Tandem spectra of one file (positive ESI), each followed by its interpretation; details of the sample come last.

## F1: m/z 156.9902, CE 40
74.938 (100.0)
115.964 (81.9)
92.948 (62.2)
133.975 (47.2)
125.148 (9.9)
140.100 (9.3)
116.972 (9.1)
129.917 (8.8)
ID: Likely inorganic or metal-containing ion. RT = 16.9 min

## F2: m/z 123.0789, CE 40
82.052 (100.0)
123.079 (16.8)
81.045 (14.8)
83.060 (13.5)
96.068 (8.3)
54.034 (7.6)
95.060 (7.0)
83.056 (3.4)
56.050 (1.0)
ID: No confident formula. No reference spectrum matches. RT = 17.0 min

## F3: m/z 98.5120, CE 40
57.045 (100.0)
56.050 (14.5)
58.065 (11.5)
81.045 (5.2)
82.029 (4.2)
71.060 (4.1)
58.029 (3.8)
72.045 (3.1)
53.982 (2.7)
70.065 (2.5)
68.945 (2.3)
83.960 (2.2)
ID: No confident formula. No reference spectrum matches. The spectrum may be mixed. RT = 16.9 min

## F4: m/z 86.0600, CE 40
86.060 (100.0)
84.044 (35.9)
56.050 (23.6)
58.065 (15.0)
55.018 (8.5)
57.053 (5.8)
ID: Best ion formula, uncertain: C4H8NO+. RT = 17.0 min.
Peaks:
  55.018 C3H3O+
  56.050 C3H6N+
  58.065 C3H8N+
  86.060 C4H8NO+ precursor

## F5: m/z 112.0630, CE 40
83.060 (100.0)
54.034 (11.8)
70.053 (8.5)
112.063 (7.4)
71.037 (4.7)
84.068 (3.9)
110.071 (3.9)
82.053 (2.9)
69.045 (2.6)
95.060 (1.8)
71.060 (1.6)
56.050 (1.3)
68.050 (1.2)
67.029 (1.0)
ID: No confident formula. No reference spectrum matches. RT = 17.0 min

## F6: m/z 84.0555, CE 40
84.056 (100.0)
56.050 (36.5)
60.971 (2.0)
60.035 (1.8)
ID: Ion formula C3H6N3+; adduct and structure open. This scan alone may not settle the call. RT = 17.1 min

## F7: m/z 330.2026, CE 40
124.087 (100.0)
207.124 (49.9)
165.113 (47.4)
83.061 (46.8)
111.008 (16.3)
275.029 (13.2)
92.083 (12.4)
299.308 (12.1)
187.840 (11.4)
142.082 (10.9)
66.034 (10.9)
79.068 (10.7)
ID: Best ion formula, uncertain: C16H24N7O+. This ion alone may not settle the call. RT = 17.0 min.
Peaks:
  66.034 C4H4N+
  83.061 C4H7N2+
  124.087 C6H10N3+
  165.113 C8H13N4+
  207.124 C10H15N4O+

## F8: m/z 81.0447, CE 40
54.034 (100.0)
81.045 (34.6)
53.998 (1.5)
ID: Likely formula C4H4N2 ([M+H]+, ion C4H5N2+). RT = 17.0 min.
Peaks:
  54.034 C3H4N+
  81.045 C4H5N2+ precursor
Ranked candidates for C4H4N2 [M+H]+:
  0.15 Pyrimidine, c1cncnc1
  0.07 Pyridazine, c1ccnnc1
  0.07 Pyrazine, c1cnccn1
  0.71 not listed

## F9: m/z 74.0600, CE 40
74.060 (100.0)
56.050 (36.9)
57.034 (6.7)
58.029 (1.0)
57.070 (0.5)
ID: Tentatively Aminoacetone, CC(=O)CN (C3H7NO, [M+H]+). RT = 16.9 min.
Peaks:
  56.050 C3H6N+
  57.034 C3H5O+
  74.060 C3H8NO+ precursor
Ranked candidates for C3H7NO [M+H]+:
  0.52 Aminoacetone, CC(=O)CN
  0.48 not listed

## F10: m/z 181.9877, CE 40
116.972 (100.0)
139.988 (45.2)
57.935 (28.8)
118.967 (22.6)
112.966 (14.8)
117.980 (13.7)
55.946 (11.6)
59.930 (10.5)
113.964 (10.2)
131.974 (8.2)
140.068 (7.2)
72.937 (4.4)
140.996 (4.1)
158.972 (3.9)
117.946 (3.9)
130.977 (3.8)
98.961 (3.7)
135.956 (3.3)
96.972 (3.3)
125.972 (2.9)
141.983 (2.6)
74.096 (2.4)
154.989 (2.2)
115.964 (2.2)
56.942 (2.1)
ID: Likely inorganic or metal-containing ion. RT = 16.9 min

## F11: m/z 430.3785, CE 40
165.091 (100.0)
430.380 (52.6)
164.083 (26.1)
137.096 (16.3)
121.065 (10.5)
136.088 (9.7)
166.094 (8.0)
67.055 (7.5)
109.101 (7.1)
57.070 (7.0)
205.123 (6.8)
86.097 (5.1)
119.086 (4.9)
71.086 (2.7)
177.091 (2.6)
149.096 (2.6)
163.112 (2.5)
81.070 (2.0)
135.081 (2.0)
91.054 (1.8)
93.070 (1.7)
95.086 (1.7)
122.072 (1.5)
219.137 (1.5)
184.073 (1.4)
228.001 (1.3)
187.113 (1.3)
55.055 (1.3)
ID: No confident formula. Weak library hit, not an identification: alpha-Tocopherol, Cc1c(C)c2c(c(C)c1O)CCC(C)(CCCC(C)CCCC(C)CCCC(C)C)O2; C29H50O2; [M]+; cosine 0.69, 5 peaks. RT = 17.0 min

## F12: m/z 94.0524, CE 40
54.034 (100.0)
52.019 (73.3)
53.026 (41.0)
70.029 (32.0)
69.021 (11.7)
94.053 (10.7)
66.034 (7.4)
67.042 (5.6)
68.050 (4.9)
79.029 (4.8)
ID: No confident formula. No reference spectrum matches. RT = 17.1 min

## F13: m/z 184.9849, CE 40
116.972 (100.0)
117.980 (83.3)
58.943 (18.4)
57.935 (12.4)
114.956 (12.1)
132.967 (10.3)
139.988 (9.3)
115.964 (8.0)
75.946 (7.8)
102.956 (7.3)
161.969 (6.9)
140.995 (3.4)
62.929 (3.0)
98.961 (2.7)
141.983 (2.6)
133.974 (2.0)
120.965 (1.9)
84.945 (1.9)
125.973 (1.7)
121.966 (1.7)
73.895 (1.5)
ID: Likely inorganic or metal-containing ion. RT = 17.0 min

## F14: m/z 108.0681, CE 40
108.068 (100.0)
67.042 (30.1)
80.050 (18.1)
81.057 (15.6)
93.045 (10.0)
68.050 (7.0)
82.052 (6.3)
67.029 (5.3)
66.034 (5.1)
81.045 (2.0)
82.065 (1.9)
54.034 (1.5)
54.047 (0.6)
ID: Mass differences fit HCN to 81.057. No confident formula. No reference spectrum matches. RT = 17.0 min

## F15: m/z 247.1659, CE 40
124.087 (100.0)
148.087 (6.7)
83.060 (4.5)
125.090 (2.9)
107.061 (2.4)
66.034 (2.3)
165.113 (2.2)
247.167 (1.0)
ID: Best ion formula, uncertain: C12H19N6+. RT = 16.9 min.
Peaks:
  83.060 C4H7N2+
  124.087 C6H10N3+
  148.087 C8H10N3+
  247.167 C12H19N6+ precursor

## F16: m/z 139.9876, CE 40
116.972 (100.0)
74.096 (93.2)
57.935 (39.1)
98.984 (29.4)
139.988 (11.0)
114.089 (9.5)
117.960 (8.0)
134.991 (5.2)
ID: Likely inorganic or metal-containing ion. This scan alone may not settle the call. The spectrum may be mixed. RT = 17.0 min

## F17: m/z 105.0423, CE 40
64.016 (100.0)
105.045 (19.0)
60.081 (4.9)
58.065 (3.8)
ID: Best ion formula, uncertain: C4H6N2Na+. This ion alone may not settle the call. RT = 17.0 min.
Peaks:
  64.016 C2H3NNa+

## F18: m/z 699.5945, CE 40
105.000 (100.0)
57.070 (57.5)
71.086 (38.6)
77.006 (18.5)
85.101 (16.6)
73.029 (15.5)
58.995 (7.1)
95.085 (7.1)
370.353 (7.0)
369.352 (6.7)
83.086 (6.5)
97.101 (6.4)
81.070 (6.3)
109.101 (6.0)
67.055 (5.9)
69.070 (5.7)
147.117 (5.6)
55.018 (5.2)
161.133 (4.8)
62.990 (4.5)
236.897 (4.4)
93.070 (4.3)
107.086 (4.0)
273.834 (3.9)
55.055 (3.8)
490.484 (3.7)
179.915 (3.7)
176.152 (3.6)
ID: Likely formula C42H82O5S ([M+H]+, ion C42H83O5S+). This scan alone may not settle the call. RT = 16.9 min.
Peaks:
  55.018 C3H3O+
  57.070 C4H9+
  58.995 C2H3S+
  62.990 CH3OS+
  67.055 C5H7+
  69.070 C5H9+
  71.086 C5H11+
  73.029 C3H5O2+
  77.006 C2H5OS+
  81.070 C6H9+
  83.086 C6H11+
  85.101 C6H13+
  93.070 C7H9+
  95.085 C7H11+
  97.101 C7H13+
  105.000 C3H5O2S+
  107.086 C8H11+
  109.101 C8H13+
  147.117 C11H15+
  369.352 C27H45+
Ranked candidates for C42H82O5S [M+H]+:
  0.30 octadecyl 3-(3-octadecoxy-3-oxopropyl)sulfinylpropanoate, CCCCCCCCCCCCCCCCCCOC(=O)CCS(=O)CCC(=O)OCCCCCCCCCCCCCCCCCC
  0.03 CC(C)CCCCCCCCCCCCCCCOC(=O)CC[S+]([O-])CCC(=O)OCCCCCCCCCCCCCCCC(C)C (in silico)
  0.67 not listed

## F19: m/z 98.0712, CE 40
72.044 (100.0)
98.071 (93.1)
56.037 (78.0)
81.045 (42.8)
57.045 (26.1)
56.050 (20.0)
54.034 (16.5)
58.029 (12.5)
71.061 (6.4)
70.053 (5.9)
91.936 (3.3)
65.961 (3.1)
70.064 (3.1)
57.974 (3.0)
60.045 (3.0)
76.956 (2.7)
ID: Likely formula C4H7N3 ([M+H]+, ion C4H8N3+). The spectrum may be mixed. RT = 17.1 min.
Peaks:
  54.034 C3H4N+
  56.050 C3H6N+
  57.045 C2H5N2+
  71.061 C3H7N2+
  81.045 C4H5N2+
  98.071 C4H8N3+ precursor

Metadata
Sample origin: Canis lupus familiaris
Instrument: Thermo Q Exactive Orbitrap
Material: serum
Run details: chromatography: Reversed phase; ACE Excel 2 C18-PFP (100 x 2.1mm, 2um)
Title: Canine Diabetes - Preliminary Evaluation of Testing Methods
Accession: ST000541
